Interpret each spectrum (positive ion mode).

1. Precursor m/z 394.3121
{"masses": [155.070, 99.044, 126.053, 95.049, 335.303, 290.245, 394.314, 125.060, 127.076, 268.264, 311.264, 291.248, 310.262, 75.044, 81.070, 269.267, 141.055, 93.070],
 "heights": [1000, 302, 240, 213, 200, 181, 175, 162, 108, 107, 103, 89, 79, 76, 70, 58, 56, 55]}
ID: Fragments with one fitting formula: 155.070 C8H11O3+, 141.055 C7H9O3+, 127.076 C7H11O2+, 125.060 C7H9O2+, 99.044 C5H7O2+, 95.049 C6H7O+, 93.070 C7H9+, 81.070 C6H9+, 75.044 C3H7O2+. Observed at 285 s.

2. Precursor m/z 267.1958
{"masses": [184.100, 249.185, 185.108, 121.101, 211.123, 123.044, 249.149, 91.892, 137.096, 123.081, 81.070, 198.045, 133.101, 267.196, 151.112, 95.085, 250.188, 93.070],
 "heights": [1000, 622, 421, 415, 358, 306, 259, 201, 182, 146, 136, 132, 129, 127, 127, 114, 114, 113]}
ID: Composition C16H27O3+; not identified further. Observed at 235 s.

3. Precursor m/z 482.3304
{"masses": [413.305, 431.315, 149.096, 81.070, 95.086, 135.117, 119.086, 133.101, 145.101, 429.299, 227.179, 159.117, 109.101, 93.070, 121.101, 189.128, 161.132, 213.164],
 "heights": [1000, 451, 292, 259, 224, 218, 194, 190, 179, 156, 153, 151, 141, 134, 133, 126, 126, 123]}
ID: Tentative formulas, best first: C27H48NO4S+, score 0.83. The first would be C27H47NO4S as [M+H]+. Assuming C27H48NO4S+: fragments: 431.315 C27H43O4+, 413.305 C27H41O3+, 227.179 C17H23+, 213.164 C16H21+, 189.128 C13H17O+, 161.132 C12H17+, 159.117 C12H15+, 149.096 C10H13O+, 145.101 C11H13+, 135.117 C10H15+, 133.101 C10H13+, 121.101 C9H13+, 119.086 C9H11+, 109.101 C8H13+, 95.086 C7H11+, 93.070 C7H9+, 81.070 C6H9+. Observed at 267 s.

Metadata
Species: Homo sapiens
Acquired on: Q Exactive
Study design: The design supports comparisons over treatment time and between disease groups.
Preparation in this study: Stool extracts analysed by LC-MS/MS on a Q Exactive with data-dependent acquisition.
Run details: material: feces; time: week 2; clinical group: Crohn's disease
Data set: Untargeted Metabolomics Samples UCSD
Keywords: untargeted metabolomics, LCMS
Accession: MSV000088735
